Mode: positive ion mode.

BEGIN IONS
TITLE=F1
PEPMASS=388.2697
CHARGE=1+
103.039 18 C4H7O3+
149.024 38 C8H5O3+
179.107 13 C11H15O2+
193.049 14 C10H9O4+
221.154 14
241.144 18 C13H21O4+
245.153 15
251.055 100
251.127 17
263.164 12
267.159 25
269.066 38
285.170 15 C15H25O5+
289.180 27 C18H25O3+ loss of C2H13NO3
295.082 17
307.190 40 C18H27O4+ loss of C2H11NO2
325.201 58 C18H29O5+ loss of C2H9NO
343.211 19 C18H31O6+ loss of C2H7N
END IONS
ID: Tentative composition C20H38NO6+. A better scan would help confirm this. Confidence 0.75. RT = 339 s

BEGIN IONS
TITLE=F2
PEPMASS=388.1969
119.086 21 C9H11+
147.081 29 C10H11O+
165.091 31 C10H13O2+
187.112 25 C13H15O+
205.122 23 C13H17O2+
233.117 39
249.149 58 C15H21O3+
251.128 100 C14H19O4+
267.159 57 C15H23O4+
281.103 30
289.144 30 C17H21O4+ loss of CH9NO4
289.180 42
307.119 18 C16H19O6+ loss of C2H11NO2
307.191 83
325.202 38
335.149 31 C18H23O6+ loss of 2 H2O + NH3
353.122 21
353.158 24
END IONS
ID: C18H30NO8+; most likely C18H26O8 as [M+NH4]+. No structure assigned. Confidence 0.90. RT = 317 s

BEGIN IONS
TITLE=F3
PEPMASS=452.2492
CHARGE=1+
111.044 10 C6H7O2+
129.055 4
155.070 49 C8H11O3+
173.081 58 C8H13O4+
217.107 54 C10H17O5+
261.134 35 C12H21O6+
313.669 3
313.730 3
345.155 9
353.175 4
371.146 4
371.186 3
381.168 4
389.182 100 C18H29O9+ loss of C2H9NO
399.141 3
417.152 6
435.166 5
452.252 16 precursor
END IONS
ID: C20H38NO10+; most likely C20H34O10 as [M+NH4]+. No structure assigned. Confidence 0.83. RT = 351 s

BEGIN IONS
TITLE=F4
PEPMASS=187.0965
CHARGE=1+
81.070 8 C6H9+
83.050 13 C5H7O+
85.065 6 C5H9O+
89.024 6 C3H5O3+ loss of C6H10O
99.081 14 C6H11O+ loss of C3H4O3
101.060 6 C5H9O2+ loss of C4H6O2
111.044 24 C6H7O2+ loss of C3H8O2
115.076 6 C6H11O2+ loss of C3H4O2
116.951 9
118.968 8
119.975 10
127.076 12 C7H11O2+ loss of C2H4O2
129.055 12 C6H9O3+ loss of C3H6O
151.112 6
155.070 100 C8H11O3+ loss of CH4O
163.941 14
169.123 6
187.097 75 precursor
END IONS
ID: C9H15O4+; most likely C9H14O4 as [M+H]+. No structure assigned. Confidence 0.70. RT = 315 s

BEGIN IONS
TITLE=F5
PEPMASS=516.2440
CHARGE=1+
89.060 3
111.044 8 C6H7O2+
129.055 4
149.024 15 C8H5O3+
155.070 42 C8H11O3+
173.081 21 C8H13O4+
193.050 100 C10H9O4+
199.097 3
217.107 52 C10H17O5+
237.076 10 C12H13O5+
255.086 16 C12H15O6+
261.134 6 C12H21O6+
281.102 56 C14H17O6+
343.140 16 C16H23O8+
409.150 15
453.176 92 C22H29O10+ loss of C2H9NO
471.187 4
516.243 8 precursor
END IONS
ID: C24H38NO11+; most likely C24H34O11 as [M+NH4]+. No structure assigned. Confidence 0.77. RT = 413 s

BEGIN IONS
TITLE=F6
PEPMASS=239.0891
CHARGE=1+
89.060 2 C4H9O2+
93.070 2 C7H9+
105.034 11 C7H5O+
107.086 2 C8H11+
119.086 2 C9H11+
123.080 5 C8H11O+
133.101 3
137.096 2 C9H13O+
139.075 4 C8H11O2+
141.091 3 C8H13O2+ loss of C2H3NaO3
153.091 2 C9H13O2+ loss of CH3NaO3
161.096 5
163.075 24 C10H11O2+ loss of H5NaO3
179.107 7
181.086 11 C10H13O3+ loss of H3NaO2
193.123 3
221.118 4
239.089 100 precursor
END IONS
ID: Tentative composition C10H16NaO5+. Confidence 0.57. RT = 320 s

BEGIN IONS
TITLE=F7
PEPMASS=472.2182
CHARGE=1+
89.060 15 C4H9O2+
111.044 12 C6H7O2+
149.024 26 C8H5O3+
150.028 8
155.070 38 C8H11O3+
156.074 13
173.081 30 C8H13O4+
174.085 9
193.050 100 C10H9O4+
194.053 30
217.107 18 C10H17O5+
237.077 21 C12H13O5+
281.102 38 C14H17O6+
282.106 51
365.126 8
409.151 52 C20H25O9+ loss of C2H9NO
454.180 30
472.216 8 precursor
END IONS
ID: C22H34NO10+; most likely C22H30O10 as [M+NH4]+. No structure assigned. Confidence 0.89. RT = 412 s

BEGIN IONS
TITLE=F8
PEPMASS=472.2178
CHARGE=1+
89.060 10 C4H9O2+
149.023 7 C8H5O3+
155.070 28 C8H11O3+
173.081 21 C8H13O4+
193.050 40 C10H9O4+
219.076 7
220.080 7
221.081 6 C12H13O4+
237.076 66 C12H13O5+
281.102 10 C14H17O6+
299.112 10 C14H19O7+
300.053 9
401.232 9
409.149 100 C20H25O9+ loss of C2H9NO
419.242 7
437.184 5
437.251 5
455.188 6
END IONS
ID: C22H34NO10+; most likely C22H30O10 as [M+NH4]+. No structure assigned. A better scan would help confirm this. Confidence 0.75. RT = 406 s

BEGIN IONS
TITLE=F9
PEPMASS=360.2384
83.086 14 C6H11+
107.086 17 C8H11+
149.023 20 C8H5O3+
159.117 14 C12H15+
161.133 25 C12H17+
187.112 15 C13H15O+
193.050 32 C10H9O4+
205.122 50
207.138 57
233.117 53
243.175 21 C17H23O+
251.128 51
255.087 14
261.185 27 C17H25O2+ loss of CH9NO4
271.169 39 C18H23O2+ loss of H11NO4
281.102 78
289.180 22 C18H25O3+ loss of H9NO3
307.191 100 C18H27O4+ loss of 2 H2O + NH3
END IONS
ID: C18H34NO6+; most likely C18H30O6 as [M+NH4]+. No structure assigned. Confidence 0.89. RT = 322 s

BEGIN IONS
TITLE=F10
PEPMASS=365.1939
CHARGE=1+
157.102 2 C12H13+
171.117 2 C13H15+
173.082 3 C8H13O4+
199.112 2 C14H15O+
229.123 2 C15H17O2+
239.144 3 C17H19O+
241.124 2 C16H17O2+
255.138 2 C17H19O2+
283.133 3
289.142 3 C15H22NaO4+ loss of C3H8O2
301.144 4
307.151 16 C15H24NaO5+ loss of C3H6O
319.156 2
329.139 3
347.148 5
347.185 10 C18H28NaO5+ loss of H2O
348.149 2
365.194 100 precursor
END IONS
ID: C18H30NaO6+; most likely C18H30O6 as [M+Na]+. No structure assigned. Confidence 0.90. RT = 324 s

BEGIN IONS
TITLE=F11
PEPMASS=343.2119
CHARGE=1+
83.086 23 C6H11+
99.081 19 C6H11O+
107.085 19 C8H11+
159.117 16 C12H15+
165.091 35 C10H13O2+
175.148 13 C13H19+
187.112 27 C13H15O+
203.143 42
205.123 100
221.153 24 C14H21O2+
233.117 62
249.149 51 C15H21O3+ loss of C3H10O3
251.128 78
261.185 22 C17H25O2+ loss of CH6O4
267.159 40 C15H23O4+ loss of C3H8O2
289.180 17 C18H25O3+ loss of 3 H2O
307.191 36 C18H27O4+ loss of 2 H2O
325.202 25 C18H29O5+ loss of H2O
END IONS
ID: Tentative composition C18H31O6+. Confidence 0.81. RT = 349 s

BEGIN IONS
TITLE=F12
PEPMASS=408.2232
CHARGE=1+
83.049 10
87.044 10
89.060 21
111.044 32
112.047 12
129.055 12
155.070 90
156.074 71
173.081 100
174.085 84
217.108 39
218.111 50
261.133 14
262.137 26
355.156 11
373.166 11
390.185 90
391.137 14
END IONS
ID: Tentative composition C18H34NO9+. A better scan would help confirm this. RT = 350 s

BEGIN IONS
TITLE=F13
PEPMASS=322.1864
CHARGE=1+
83.049 4 C5H7O+
89.060 5 C4H9O2+
101.060 3
111.044 14 C6H7O2+
127.076 3
129.055 5 C6H9O3+
133.086 2
155.070 89 C8H11O3+
173.081 58 C8H13O4+
199.097 3
217.107 32 C10H17O5+
261.133 9 C12H21O6+ loss of C2H7NO
304.192 4
305.160 100 C14H25O7+ loss of NH3
END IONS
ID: Tentatively 1,4,7,10,13-pentaoxacyclononadecane-14,19-dione, O=C1CCCCC(=O)OCCOCCOCCOCCO1 (C14H24O7, [M+NH4]+). Confidence 0.53. RT = 339 s.
Chance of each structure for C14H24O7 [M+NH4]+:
  1,4,7,10,13-pentaoxacyclononadecane-14,19-dione, O=C1CCCCC(=O)OCCOCCOCCOCCO1: 53%
  other: 47%

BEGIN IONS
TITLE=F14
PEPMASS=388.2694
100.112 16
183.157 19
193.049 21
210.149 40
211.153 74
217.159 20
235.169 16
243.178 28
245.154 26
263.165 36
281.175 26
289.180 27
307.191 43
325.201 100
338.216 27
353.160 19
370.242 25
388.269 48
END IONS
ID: Tentative composition C20H38NO6+. A better scan would help confirm this. RT = 327 s

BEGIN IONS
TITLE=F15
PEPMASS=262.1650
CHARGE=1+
88.076 32
93.070 30 C7H9+
107.085 36 C8H11+
113.060 95 C6H9O2+
114.064 100
121.101 43 C9H13+
139.112 59 C9H15O+
155.070 34
156.074 52
167.107 81 C10H15O2+ loss of C2H9NO3
185.117 40 C10H17O3+ loss of C2H7NO2
209.117 68 C12H17O3+ loss of 2 H2O + NH3
227.128 54 C12H19O4+ loss of H2O + NH3
240.788 27
244.099 37
244.170 39
247.750 26
248.974 26
END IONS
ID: Composition C12H24NO5+; not identified further. A better scan would help confirm this. Confidence 0.92. RT = 332 s

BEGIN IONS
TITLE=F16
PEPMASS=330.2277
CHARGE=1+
125.060 57 C7H9O2+
139.076 15 C8H11O2+
149.060 19 C9H9O2+
150.068 43 C9H10O2+•
165.091 19 C10H13O2+
167.070 17 C9H11O3+
167.143 15 C11H19O+
185.082 17 C9H13O4+
203.144 17 C14H19O+
221.154 33 C14H21O2+
249.149 22 C15H21O3+ loss of C2H11NO2
267.159 52 C15H23O4+ loss of C2H9NO
276.972 26
285.169 28 C15H25O5+ loss of C2H7N
295.154 17
312.254 49
312.994 45
330.230 100 precursor
END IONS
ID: C17H32NO5+; most likely C17H28O5 as [M+NH4]+. No structure assigned. A better scan would help confirm this. Confidence 0.87. RT = 357 s

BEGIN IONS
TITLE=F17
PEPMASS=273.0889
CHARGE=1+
81.070 2
95.049 4
98.984 5 H4O4P+
99.081 24 C6H11O+
115.054 4 C9H7+
117.070 10 C9H9+
175.016 99 C6H8O4P+ loss of C6H10O
187.016 51 C7H8O4P+ loss of C5H10O
197.036 3
205.027 6 C7H10O5P+ loss of C5H8
215.047 100 C9H12O4P+ loss of C3H6O
273.087 7 precursor
END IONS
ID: Tentative composition C12H18O5P+. Confidence 0.78. RT = 418 s

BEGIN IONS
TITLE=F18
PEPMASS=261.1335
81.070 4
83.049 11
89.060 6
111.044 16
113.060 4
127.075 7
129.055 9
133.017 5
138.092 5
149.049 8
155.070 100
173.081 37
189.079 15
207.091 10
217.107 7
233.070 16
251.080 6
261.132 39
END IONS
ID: Probably not a sample metabolite as such: magnesium adduct ion, MgC12H19N3O2+. Confidence 0.65. RT = 321 s

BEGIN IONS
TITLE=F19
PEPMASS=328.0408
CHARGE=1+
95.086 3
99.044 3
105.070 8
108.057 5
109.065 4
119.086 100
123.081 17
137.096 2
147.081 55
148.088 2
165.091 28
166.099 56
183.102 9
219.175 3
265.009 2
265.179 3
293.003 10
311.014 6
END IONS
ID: Tentative formulas, best first: C14H15ClNO4S+ 0.34. Fragments with one fitting formula: 119.086 C9H11+, 105.070 C8H9+. RT = 412 s

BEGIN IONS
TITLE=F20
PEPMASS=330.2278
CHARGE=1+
105.070 8 C8H9+
107.086 27 C8H11+
109.065 9 C7H9O+
121.101 9 C9H13+
123.081 8 C8H11O+
131.086 31 C10H11+
149.096 42 C10H13O+
165.091 6 C10H13O2+
167.107 31 C10H15O2+
203.143 15 C14H19O+
221.154 15 C14H21O2+
231.138 6 C15H19O2+ loss of C2H13NO3
249.149 27 C15H21O3+ loss of C2H11NO2
267.160 100 C15H23O4+ loss of C2H9NO
277.009 7
285.170 8 C15H25O5+ loss of C2H7N
295.019 16
295.154 9
END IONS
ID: C17H32NO5+; most likely C17H28O5 as [M+NH4]+. No structure assigned. Confidence 0.77. RT = 367 s

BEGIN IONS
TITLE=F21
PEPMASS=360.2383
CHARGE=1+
119.086 23 C9H11+
147.080 36 C10H11O+
149.024 15 C8H5O3+
165.091 32 C10H13O2+
187.112 22 C13H15O+
193.086 20 C11H13O3+
205.123 33
209.118 16
211.096 17
231.138 20 C15H19O2+
233.118 49
249.149 67 C15H21O3+
251.128 100
261.185 18 C17H25O2+ loss of CH9NO4
267.160 32 C15H23O4+ loss of C3H11NO2
289.180 49 C18H25O3+ loss of H9NO3
307.190 58 C18H27O4+ loss of 2 H2O + NH3
325.129 22
END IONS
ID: C18H34NO6+; most likely C18H30O6 as [M+NH4]+. No structure assigned. Confidence 0.90. RT = 314 s

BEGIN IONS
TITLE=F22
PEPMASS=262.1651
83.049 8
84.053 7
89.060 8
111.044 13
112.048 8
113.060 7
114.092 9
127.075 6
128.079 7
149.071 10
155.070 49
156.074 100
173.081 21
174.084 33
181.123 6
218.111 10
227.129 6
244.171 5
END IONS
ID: Composition C12H24NO5+; not identified further. A better scan would help confirm this. Much of the strong signal is not assigned to this ion. RT = 313 s

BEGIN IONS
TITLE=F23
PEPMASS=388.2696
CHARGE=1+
137.133 28 C10H17+
165.091 41 C10H13O2+
193.086 41 C11H13O3+
203.143 18 C14H19O+
205.123 20 C13H17O2+
211.097 77 C11H15O4+
217.159 21
227.127 34 C12H19O4+
245.154 26
249.149 25
251.128 39
263.164 22
267.159 44
269.138 19
285.170 53 C15H25O5+
307.190 44 C18H27O4+ loss of C2H11NO2
325.201 100 C18H29O5+ loss of C2H9NO
343.212 92 C18H31O6+ loss of C2H7N
END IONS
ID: C20H38NO6+; most likely C20H34O6 as [M+NH4]+. No structure assigned. Confidence 0.87. RT = 354 s

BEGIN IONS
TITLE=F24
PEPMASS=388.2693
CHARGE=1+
83.086 20 C6H11+
179.107 6 C11H15O2+
205.122 33 C13H17O2+
217.158 5
233.118 38
237.113 6
241.143 6 C13H21O4+
243.175 7 C17H23O+
251.128 10
261.185 27 C17H25O2+
267.159 6
271.170 7 C18H23O2+
281.175 7
289.180 22 C18H25O3+ loss of C2H13NO3
307.191 100 C18H27O4+ loss of C2H11NO2
325.201 38 C18H29O5+ loss of C2H9NO
343.212 14 C18H31O6+ loss of C2H7N
388.273 13 precursor
END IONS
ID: Tentative composition C20H38NO6+. Confidence 0.52. RT = 345 s

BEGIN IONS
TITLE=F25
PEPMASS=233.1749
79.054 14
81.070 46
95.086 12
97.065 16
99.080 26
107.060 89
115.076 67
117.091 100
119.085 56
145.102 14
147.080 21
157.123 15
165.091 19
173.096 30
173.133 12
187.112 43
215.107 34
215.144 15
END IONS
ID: The ion at 117.091 would be the monomer if this is a proton-bound dimer. Fragments with one fitting formula: 157.123 C9H17O2+, 115.076 C6H11O2+, 107.060 C6H7N2+. RT = 378 s

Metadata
Source given for the study: environmental samples
Mass spectrometer: Q Exactive
Material: reef water dissolved organic matter
Setting: coral reef
Project: Moorea2021 Diel PearlJam Recharge
